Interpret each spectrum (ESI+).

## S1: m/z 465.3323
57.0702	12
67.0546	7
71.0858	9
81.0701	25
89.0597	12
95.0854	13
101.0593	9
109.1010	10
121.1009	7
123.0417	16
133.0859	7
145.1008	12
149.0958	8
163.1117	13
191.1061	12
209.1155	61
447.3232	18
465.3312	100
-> Tentative composition C29H46NaO3+. Another ion of the same compound would help confirm this. Observed at 8.6 min.
Peaks:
m/z 57.0702 C4H9+
m/z 67.0546 C5H7+
m/z 71.0858 C5H11+
m/z 81.0701 C6H9+
m/z 95.0854 C7H11+
m/z 101.0593 C5H9O2+
m/z 109.1010 C8H13+
m/z 121.1009 C9H13+
m/z 123.0417 C5H8NaO2+
m/z 145.1008 C11H13+
m/z 149.0958 C10H13O+
m/z 163.1117 C11H15O+
m/z 191.1061 C12H15O2+
m/z 209.1155 C10H18NaO3+
m/z 447.3232 C29H44NaO2+
m/z 465.3312 C29H46NaO3+ precursor

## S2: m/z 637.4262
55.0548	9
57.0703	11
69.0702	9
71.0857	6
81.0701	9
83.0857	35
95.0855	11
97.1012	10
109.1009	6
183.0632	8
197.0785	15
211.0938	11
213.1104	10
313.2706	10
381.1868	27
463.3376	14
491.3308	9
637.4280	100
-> Low-mass fragments fit 109.1009 C8H13+, 97.1012 C7H13+, 95.0855 C7H11+, 83.0857 C6H11+, 81.0701 C6H9+, 71.0857 C5H11+, 69.0702 C5H9+, 57.0703 C4H9+. Observed at 8.7 min.

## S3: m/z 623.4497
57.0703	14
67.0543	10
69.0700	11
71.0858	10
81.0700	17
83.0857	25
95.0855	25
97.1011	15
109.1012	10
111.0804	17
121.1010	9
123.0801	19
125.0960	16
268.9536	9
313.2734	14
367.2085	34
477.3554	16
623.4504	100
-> Low-mass fragments fit 125.0960 C8H13O+, 123.0801 C8H11O+, 121.1010 C9H13+, 111.0804 C7H11O+, 109.1012 C8H13+, 97.1011 C7H13+, 95.0855 C7H11+, 83.0857 C6H11+, 81.0700 C6H9+, 71.0858 C5H11+, 69.0700 C5H9+, 67.0543 C5H7+, 57.0703 C4H9+. Observed at 9.0 min.

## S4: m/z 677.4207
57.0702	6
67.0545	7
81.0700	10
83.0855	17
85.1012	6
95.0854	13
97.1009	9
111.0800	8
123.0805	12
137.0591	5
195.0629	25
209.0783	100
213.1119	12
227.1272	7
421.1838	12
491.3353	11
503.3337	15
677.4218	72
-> Low-mass fragments fit 123.0805 C8H11O+, 111.0800 C7H11O+, 97.1009 C7H13+, 95.0854 C7H11+, 85.1012 C6H13+, 83.0855 C6H11+, 81.0700 C6H9+, 67.0545 C5H7+, 57.0702 C4H9+. Observed at 8.8 min.

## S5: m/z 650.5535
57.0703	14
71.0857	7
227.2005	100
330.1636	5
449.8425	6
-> Low-mass fragments fit 71.0857 C5H11+, 57.0703 C4H9+. Tentative formulas, best first: C40H76NO3S+ (score 0.25, explains 88%). Observed at 9.9 min.

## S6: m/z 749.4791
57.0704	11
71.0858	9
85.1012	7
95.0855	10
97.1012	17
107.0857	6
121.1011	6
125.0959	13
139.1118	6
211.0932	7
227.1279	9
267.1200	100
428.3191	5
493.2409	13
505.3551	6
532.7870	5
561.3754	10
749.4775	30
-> Tentative composition C40H70NaO11+. Observed at 8.8 min.
Peaks:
m/z 57.0704 C4H9+
m/z 71.0858 C5H11+
m/z 85.1012 C6H13+
m/z 95.0855 C7H11+
m/z 97.1012 C7H13+
m/z 107.0857 C8H11+
m/z 121.1011 C9H13+
m/z 125.0959 C8H13O+
m/z 139.1118 C9H15O+
m/z 211.0932 C9H16NaO4+
m/z 227.1279 C12H19O4+
m/z 267.1200 C12H20NaO5+
m/z 493.2409 C24H38NaO9+
m/z 561.3754 C31H54NaO7+
m/z 749.4775 C40H70NaO11+ precursor

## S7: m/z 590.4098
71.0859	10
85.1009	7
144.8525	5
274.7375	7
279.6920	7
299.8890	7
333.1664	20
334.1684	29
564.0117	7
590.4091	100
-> Low-mass fragments fit 85.1009 C6H13+, 71.0859 C5H11+. Observed at 9.1 min.

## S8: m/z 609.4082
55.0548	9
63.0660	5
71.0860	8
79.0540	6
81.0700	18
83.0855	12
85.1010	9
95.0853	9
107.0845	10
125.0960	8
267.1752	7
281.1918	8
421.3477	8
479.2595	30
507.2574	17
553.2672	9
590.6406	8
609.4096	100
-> Low-mass fragments fit 125.0960 C8H13O+, 95.0853 C7H11+, 85.1010 C6H13+, 83.0855 C6H11+, 81.0700 C6H9+, 79.0540 C6H7+. Observed at 8.5 min.

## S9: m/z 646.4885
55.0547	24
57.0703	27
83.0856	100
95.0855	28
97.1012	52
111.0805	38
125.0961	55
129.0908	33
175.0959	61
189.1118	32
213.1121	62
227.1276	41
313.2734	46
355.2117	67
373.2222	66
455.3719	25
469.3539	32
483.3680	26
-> Tentative composition C35H68NO9+. Observed at 8.9 min.
Peaks:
m/z 55.0547 C4H7+
m/z 57.0703 C4H9+
m/z 83.0856 C6H11+
m/z 95.0855 C7H11+
m/z 97.1012 C7H13+
m/z 111.0805 C7H11O+
m/z 125.0961 C8H13O+
m/z 129.0908 C7H13O2+
m/z 175.0959 C8H15O4+
m/z 189.1118 C9H17O4+
m/z 213.1121 C11H17O4+
m/z 227.1276 C12H19O4+
m/z 313.2734 C19H37O3+
m/z 355.2117 C19H31O6+
m/z 373.2222 C19H33O7+
m/z 455.3719 C27H51O5+
m/z 483.3680 C28H51O6+

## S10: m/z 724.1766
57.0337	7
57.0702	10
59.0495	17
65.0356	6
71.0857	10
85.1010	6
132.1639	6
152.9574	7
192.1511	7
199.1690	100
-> Tentative formulas, best first: C24H38NO24+ (score 0.53, explains 79%). If C24H38NO24+: peaks explained: 199.1690 C12H23O2+, 85.1010 C6H13+, 71.0857 C5H11+, 59.0495 C3H7O+, 57.0702 C4H9+, 57.0337 C3H5O+. Observed at 9.6 min.

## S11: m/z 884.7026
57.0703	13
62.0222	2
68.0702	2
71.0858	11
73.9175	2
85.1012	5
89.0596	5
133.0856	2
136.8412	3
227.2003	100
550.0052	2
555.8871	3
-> Low-mass fragments fit 71.0858 C5H11+, 57.0703 C4H9+. Observed at 9.8 min.

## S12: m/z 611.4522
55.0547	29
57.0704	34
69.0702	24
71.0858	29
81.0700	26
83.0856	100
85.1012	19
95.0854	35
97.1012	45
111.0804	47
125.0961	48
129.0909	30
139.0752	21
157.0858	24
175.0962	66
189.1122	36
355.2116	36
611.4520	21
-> Tentative composition C35H63O8+. Another ion of the same compound would help confirm this. Observed at 8.9 min.
Peaks:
m/z 55.0547 C4H7+
m/z 57.0704 C4H9+
m/z 69.0702 C5H9+
m/z 71.0858 C5H11+
m/z 81.0700 C6H9+
m/z 83.0856 C6H11+
m/z 85.1012 C6H13+
m/z 95.0854 C7H11+
m/z 97.1012 C7H13+
m/z 111.0804 C7H11O+
m/z 125.0961 C8H13O+
m/z 129.0909 C7H13O2+
m/z 139.0752 C8H11O2+
m/z 157.0858 C8H13O3+
m/z 175.0962 C8H15O4+
m/z 189.1122 C9H17O4+
m/z 355.2116 C19H31O6+
m/z 611.4520 C35H63O8+ precursor

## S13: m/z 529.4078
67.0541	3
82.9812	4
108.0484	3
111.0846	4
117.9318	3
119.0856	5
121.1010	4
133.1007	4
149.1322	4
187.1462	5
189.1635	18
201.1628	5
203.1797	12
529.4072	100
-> Tentative composition C28H58NaO7+. Another ion of the same compound would help confirm this. Observed at 8.7 min.
Peaks:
m/z 67.0541 C5H7+
m/z 119.0856 C9H11+
m/z 121.1010 C9H13+
m/z 133.1007 C10H13+
m/z 149.1322 C11H17+
m/z 189.1635 C14H21+
m/z 201.1628 C15H21+
m/z 203.1797 C15H23+
m/z 529.4072 C28H58NaO7+ precursor

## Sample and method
Source given for the study: environmental samples
Instrument: Q Exactive
Sample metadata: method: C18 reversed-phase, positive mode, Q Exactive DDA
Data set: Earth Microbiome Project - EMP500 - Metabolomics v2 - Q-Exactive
